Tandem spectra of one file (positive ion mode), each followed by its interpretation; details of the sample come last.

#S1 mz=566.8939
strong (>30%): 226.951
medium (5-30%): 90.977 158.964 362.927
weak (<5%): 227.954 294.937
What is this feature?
Reads as inorganic or metal-containing ion. RT 21.9 min.

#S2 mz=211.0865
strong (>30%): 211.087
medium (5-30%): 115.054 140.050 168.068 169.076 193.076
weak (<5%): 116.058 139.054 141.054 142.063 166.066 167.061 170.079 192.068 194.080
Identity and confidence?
Tentatively 1-acetyl beta carboline, CC(=O)c1nccc2c1[nH]c1ccccc12 or a related isomer (C13H10N2O, [M+H]+). RT 12.0 min.
Chance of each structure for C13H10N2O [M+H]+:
0.48 1-acetyl beta carboline, CC(=O)c1nccc2c1[nH]c1ccccc12
0.06 1-(1H-perimidin-2-yl)ethanone, CC(=O)C1=Nc2cccc3cccc(c23)N1
0.03 1-(9H-pyrido[3,4-b]indol-4-yl)ethanone, CC(=O)c1cncc2[nH]c3ccccc3c12
0.43 none of these
Peak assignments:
211.087: C13H11N2O+ precursor
193.076: C13H9N2+ loss of H2O
192.068: C13H8N2+•
169.076: C11H9N2+ loss of C2H2O
168.068: C11H8N2+•
167.061: C11H7N2+ loss of C2H4O
166.066: C12H8N+ loss of CH3NO
140.050: C10H6N+ loss of C3H5NO
139.054: C11H7+ loss of C2H4N2O
115.054: C9H7+ loss of C4H4N2O

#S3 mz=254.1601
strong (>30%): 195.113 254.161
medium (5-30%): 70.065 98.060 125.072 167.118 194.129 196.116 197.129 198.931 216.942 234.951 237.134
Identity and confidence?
Tentatively Verpacamide A, NC(N)=NCCCC1NC(=O)C2CCCN2C1=O or a related isomer (C11H19N5O2, [M+H]+). Likely class: Carboxylic acids and derivatives. RT 4.1 min.
Chance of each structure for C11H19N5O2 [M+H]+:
0.57 Verpacamide A, NC(N)=NCCCC1NC(=O)C2CCCN2C1=O
0.43 none of these
Peak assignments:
254.161: C11H20N5O2+ precursor
237.134: C11H17N4O2+ loss of NH3
197.129: C10H17N2O2+ loss of CH3N3
195.113: C10H15N2O2+ loss of CH5N3
194.129: C10H16N3O+ loss of CH4N2O
167.118: C9H15N2O+ loss of C2H5N3O
125.072: C6H9N2O+ loss of C5H11N3O
98.060: C5H8NO+ loss of C6H12N4O
70.065: C4H8N+ loss of C7H12N4O2

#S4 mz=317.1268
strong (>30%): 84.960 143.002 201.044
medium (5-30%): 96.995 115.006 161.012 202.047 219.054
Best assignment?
Likely calcium adduct ion: CaC13H25O6+. RT 5.0 min.

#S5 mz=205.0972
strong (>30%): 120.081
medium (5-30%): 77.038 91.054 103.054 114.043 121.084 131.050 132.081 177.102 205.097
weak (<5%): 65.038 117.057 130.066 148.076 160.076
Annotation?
Tentatively O=C1CNC(=O)C(Cc2ccccc2)N1 or a related isomer (C11H12N2O2, [M+H]+). Likely class: Carboxylic acids and derivatives. RT 6.5 min.
Chance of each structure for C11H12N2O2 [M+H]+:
0.57 O=C1CNC(=O)C(Cc2ccccc2)N1
0.43 none of these
Peak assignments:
205.097: C11H13N2O2+ precursor
177.102: C10H13N2O+ loss of CO
148.076: C9H10NO+ loss of C2H3NO
132.081: C9H10N+ loss of C2H3NO2
131.050: C9H7O+ loss of C2H6N2O
130.066: C9H8N+ loss of C2H5NO2
120.081: C8H10N+ loss of C3H3NO2
103.054: C8H7+ loss of C3H6N2O2
91.054: C7H7+ loss of C4H6N2O2
77.038: C6H5+ loss of C5H8N2O2

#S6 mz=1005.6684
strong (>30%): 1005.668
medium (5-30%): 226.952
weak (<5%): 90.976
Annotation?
Ion formula probably C60H93O12+. A better scan would help confirm this. RT 20.8 min.

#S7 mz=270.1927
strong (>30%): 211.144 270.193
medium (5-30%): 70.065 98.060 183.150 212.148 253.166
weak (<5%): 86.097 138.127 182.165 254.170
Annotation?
Tentatively cyclo(L-Leu-Arg), CC(C)CC1NC(=O)C(CCCNC(=N)N)NC1=O or a related isomer (C12H23N5O2, [M+H]+). Likely class: Carboxylic acids and derivatives. RT 6.0 min.
Chance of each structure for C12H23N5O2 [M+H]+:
0.36 cyclo(L-Leu-Arg), CC(C)CC1NC(=O)C(CCCNC(=N)N)NC1=O
0.08 CCC(C)C1NC(=O)C(CCCNC(=N)N)NC1=O (in silico)
0.56 none of these
Peak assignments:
270.193: C12H24N5O2+ precursor
253.166: C12H21N4O2+ loss of NH3
211.144: C11H19N2O2+ loss of CH5N3
183.150: C10H19N2O+ loss of C2H5N3O
98.060: C5H8NO+ loss of C7H16N4O
86.097: C5H12N+ loss of C7H12N4O2
70.065: C4H8N+

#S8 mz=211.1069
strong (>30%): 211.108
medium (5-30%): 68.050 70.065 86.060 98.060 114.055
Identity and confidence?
Tentatively Cyclic-Pro-hyp, O=C1C2CC(O)CN2C(=O)C2CCCN12 or a related isomer (C10H14N2O3, [M+H]+). RT 4.4 min.
Chance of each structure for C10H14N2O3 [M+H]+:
0.60 Cyclic-Pro-hyp, O=C1C2CC(O)CN2C(=O)C2CCCN12
0.40 none of these
Peak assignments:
211.108: C10H15N2O3+ precursor
114.055: C5H8NO2+ loss of C5H7NO
98.060: C5H8NO+ loss of C5H7NO2
86.060: C4H8NO+ loss of C6H7NO2
70.065: C4H8N+ loss of C6H7NO3
68.050: C4H6N+ loss of C6H9NO3

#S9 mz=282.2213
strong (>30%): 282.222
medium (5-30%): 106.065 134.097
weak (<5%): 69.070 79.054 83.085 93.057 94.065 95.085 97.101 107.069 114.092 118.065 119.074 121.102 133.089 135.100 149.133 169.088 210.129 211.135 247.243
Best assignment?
[M+H]+ of C20H27N; best candidate, uncertain: N-phenyl-4-(2,4,4-trimethylpentan-2-yl)aniline, CC(C)(C)CC(C)(C)c1ccc(Nc2ccccc2)cc1. Likely class: Benzene and substituted derivatives. RT 19.0 min.
Chance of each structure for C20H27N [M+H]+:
0.53 N-phenyl-4-(2,4,4-trimethylpentan-2-yl)aniline, CC(C)(C)CC(C)(C)c1ccc(Nc2ccccc2)cc1
0.10 DBDPA, CC(C)(C)c1ccc(Nc2ccc(C(C)(C)C)cc2)cc1
0.06 4-(2-methylheptan-2-yl)-N-phenylaniline, CCCCCC(C)(C)c1ccc(Nc2ccccc2)cc1
0.31 none of these
Peak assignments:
282.222: C20H28N+ precursor
210.129: C15H16N+ loss of C5H12
134.097: C9H12N+ loss of C11H16
106.065: C7H8N+ loss of C13H20
97.101: C7H13+ loss of C13H15N
94.065: C6H8N+ loss of C14H20
93.057: C6H7N+•
83.085: C6H11+ loss of C14H17N
69.070: C5H9+

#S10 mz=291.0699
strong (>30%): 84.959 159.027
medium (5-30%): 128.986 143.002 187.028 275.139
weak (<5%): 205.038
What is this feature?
[M+Na]+ of C10H12N4O5, probably Inosine, O=c1nc[nH]c2c1ncn2C1OC(CO)C(O)C1O. Likely class: Purine nucleosides. Another ion of the same compound would help confirm this. RT 2.8 min.
Peak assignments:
159.027: C5H4N4NaO+ loss of C5H8O4

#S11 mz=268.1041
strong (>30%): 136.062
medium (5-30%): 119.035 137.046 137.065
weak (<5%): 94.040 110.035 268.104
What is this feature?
Likely Adenosine, Nc1ncnc2c1ncn2C1OC(CO)C(O)C1O or a close isomer (C10H13N5O4, [M+H]+). Likely class: Purine nucleosides. RT 1.4 min.
Chance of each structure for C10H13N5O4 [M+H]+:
0.42 Adenosine, Nc1ncnc2c1ncn2C1OC(CO)C(O)C1O
0.58 none of these
Peak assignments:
268.104: C10H14N5O4+ precursor
137.046: C5H5N4O+ loss of C5H9NO3
136.062: C5H6N5+ loss of C5H8O4
119.035: C5H3N4+ loss of C5H11NO4

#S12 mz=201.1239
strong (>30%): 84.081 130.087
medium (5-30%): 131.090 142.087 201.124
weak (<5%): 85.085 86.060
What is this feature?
Tentatively 1-[2-(methylamino)acetyl]piperidine-2-carboxylic acid, CNCC(=O)N1CCCCC1C(=O)O or a related isomer (C9H16N2O3, [M+H]+). Likely class: Carboxylic acids and derivatives. RT 1.7 min.
Chance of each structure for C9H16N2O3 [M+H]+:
0.55 1-[2-(methylamino)acetyl]piperidine-2-carboxylic acid, CNCC(=O)N1CCCCC1C(=O)O
0.45 none of these
Peak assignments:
201.124: C9H17N2O3+ precursor
142.087: C7H12NO2+ loss of C2H5NO
130.087: C6H12NO2+ loss of C3H5NO
84.081: C5H10N+ loss of C4H7NO3

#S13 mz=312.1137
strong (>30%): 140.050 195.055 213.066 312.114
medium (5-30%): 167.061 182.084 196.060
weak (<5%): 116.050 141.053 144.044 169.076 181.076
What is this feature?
Ion C20H14N3O+, likely [M+H]+ of C20H13N3O; structure open. RT 9.9 min.
Chance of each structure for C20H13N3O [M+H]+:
0.18 (1H-Indol-3-yl)(9H-pyrido[3,4-b]indol-1-yl)methanone, O=C(c1c[nH]c2ccccc12)c1nccc2c1[nH]c1ccccc12
0.12 Marinoquinoline F, O=C(c1c[nH]c2ccccc12)c1nc2ccccc2c2cc[nH]c12
0.11 2-(1H-indole-3-carbonyl)-3-(1H-indol-3-yl)prop-2-enenitrile, N#CC(=Cc1c[nH]c2ccccc12)C(=O)c1c[nH]c2ccccc12
0.10 prodeoxyviolacein, O=C1N=C(c2c[nH]c3ccccc23)C=C1c1c[nH]c2ccccc12
0.49 none of these
Peak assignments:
312.114: C20H14N3O+ precursor
195.055: C12H7N2O+ loss of C8H7N
182.084: C12H10N2+•
181.076: C12H9N2+ loss of C8H5NO
167.061: C11H7N2+ loss of C9H7NO
144.044: C9H6NO+ loss of C11H8N2
140.050: C10H6N+ loss of C10H8N2O
116.050: C8H6N+ loss of C12H8N2O

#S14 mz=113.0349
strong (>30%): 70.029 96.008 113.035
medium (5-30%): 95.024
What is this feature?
[M+H]+ of C4H4N2O2, probably Uracil, O=c1cc[nH]c(=O)[nH]1. Likely class: Diazines. RT 2.0 min.
Chance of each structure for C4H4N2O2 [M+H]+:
0.80 Uracil, O=c1cc[nH]c(=O)[nH]1
0.20 none of these
Peak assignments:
113.035: C4H5N2O2+ precursor
96.008: C4H2NO2+ loss of NH3
95.024: C4H3N2O+ loss of H2O
70.029: C3H4NO+ loss of HNCO

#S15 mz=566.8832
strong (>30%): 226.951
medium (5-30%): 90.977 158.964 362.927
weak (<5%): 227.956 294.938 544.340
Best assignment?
Reads as inorganic or metal-containing ion. RT 21.5 min.

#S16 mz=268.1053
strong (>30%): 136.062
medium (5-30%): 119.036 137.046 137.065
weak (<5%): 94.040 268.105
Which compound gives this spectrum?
[M+H]+ of C10H13N5O4; best candidate, uncertain: Adenosine, Nc1ncnc2c1ncn2C1OC(CO)C(O)C1O. Likely class: Purine nucleosides. RT 2.6 min.
Chance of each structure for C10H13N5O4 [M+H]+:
0.70 Adenosine, Nc1ncnc2c1ncn2C1OC(CO)C(O)C1O
0.30 none of these
Peak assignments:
268.105: C10H14N5O4+ precursor
137.046: C5H5N4O+ loss of C5H9NO3
136.062: C5H6N5+ loss of C5H8O4
119.036: C5H3N4+ loss of C5H11NO4

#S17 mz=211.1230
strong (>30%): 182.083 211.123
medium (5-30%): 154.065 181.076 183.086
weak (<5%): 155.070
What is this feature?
[M+H]+ of C14H14N2; best candidate, uncertain: 1-propyl-9H-pyrido[3,4-b]indole, CCCc1nccc2c1[nH]c1ccccc12. RT 9.2 min.
Chance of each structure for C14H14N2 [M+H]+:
0.67 1-propyl-9H-pyrido[3,4-b]indole, CCCc1nccc2c1[nH]c1ccccc12
0.33 none of these
Peak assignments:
211.123: C14H15N2+ precursor
182.083: C12H10N2+•
181.076: C12H9N2+ loss of C2H6
154.065: C11H8N+ loss of C3H7N

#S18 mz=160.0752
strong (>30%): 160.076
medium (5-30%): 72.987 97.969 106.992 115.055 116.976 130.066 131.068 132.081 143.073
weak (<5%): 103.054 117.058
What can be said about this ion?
[M+H]+ of C10H9NO; best candidate, uncertain: quinolin-4-ylmethanol, OCc1ccnc2ccccc12. RT 4.2 min.
Chance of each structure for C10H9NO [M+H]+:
0.60 quinolin-4-ylmethanol, OCc1ccnc2ccccc12
0.40 none of these
Peak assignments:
160.076: C10H10NO+ precursor
143.073: C10H9N+•
132.081: C9H10N+ loss of CO
130.066: C9H8N+ loss of CH2O
117.058: C8H7N+•
115.055: C9H7+ loss of CH3NO
103.054: C8H7+ loss of C2H3NO

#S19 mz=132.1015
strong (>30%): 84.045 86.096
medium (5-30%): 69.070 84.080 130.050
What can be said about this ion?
Ion C6H14NO2+, likely [M+H]+ of C6H13NO2; structure open. Likely class: Carboxylic acids and derivatives. RT 1.8 min.
Chance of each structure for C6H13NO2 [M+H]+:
0.27 Leucine, CC(C)CC(N)C(=O)O
0.07 Isoleucine, CCC(C)C(N)C(=O)O
0.03 Norleucine, CCCCC(N)C(=O)O
0.63 none of these
Peak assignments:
86.096: C5H12N+ loss of CH2O2
84.080: C5H10N+ loss of CH4O2
84.045: C4H6NO+ loss of C2H8O
69.070: C5H9+ loss of CH5NO2

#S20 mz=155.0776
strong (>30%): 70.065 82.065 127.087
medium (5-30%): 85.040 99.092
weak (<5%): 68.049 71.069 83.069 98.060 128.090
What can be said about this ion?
Fragments with one fitting formula: 99.092 C5H11N2+, 82.065 C5H8N+, 70.065 C4H8N+. Possible markers: 70.065 (proline immonium). RT 2.7 min.

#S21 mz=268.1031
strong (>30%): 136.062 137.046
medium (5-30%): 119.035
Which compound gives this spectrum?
[M+H]+ of C10H13N5O4; best candidate, uncertain: Adenosine, Nc1ncnc2c1ncn2C1OC(CO)C(O)C1O. Likely class: Purine nucleosides. RT 2.4 min.
Chance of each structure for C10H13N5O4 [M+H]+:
0.70 Adenosine, Nc1ncnc2c1ncn2C1OC(CO)C(O)C1O
0.30 none of these
Peak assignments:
137.046: C5H5N4O+ loss of C5H9NO3
136.062: C5H6N5+ loss of C5H8O4
119.035: C5H3N4+ loss of C5H11NO4

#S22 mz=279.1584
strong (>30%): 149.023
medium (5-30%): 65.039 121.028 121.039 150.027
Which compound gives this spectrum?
Ion C16H23O4+, likely [M+H]+ of C16H22O4; structure open. RT 16.2 min.
Chance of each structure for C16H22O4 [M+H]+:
0.30 Octyl hydrogen phthalate, CCCCCCCCOC(=O)c1ccccc1C(=O)O
0.17 Dibutyl phthalate, CCCCOC(=O)c1ccccc1C(=O)OCCCC
0.07 Diisobutyl phthalate, CC(C)COC(=O)c1ccccc1C(=O)OCC(C)C
0.04 Butyl isobutyl phthalate, CCCCOC(=O)c1ccccc1C(=O)OCC(C)C
0.42 none of these
Peak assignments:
149.023: C8H5O3+ loss of C8H18O
121.028: C7H5O2+ loss of C9H18O2
65.039: C5H5+

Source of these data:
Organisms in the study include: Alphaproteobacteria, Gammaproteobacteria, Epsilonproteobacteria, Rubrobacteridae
Mass spectrometer: maXis
Method: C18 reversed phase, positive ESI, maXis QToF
Extract: acetone extract of biomass
Material: bacterial cells
Dataset: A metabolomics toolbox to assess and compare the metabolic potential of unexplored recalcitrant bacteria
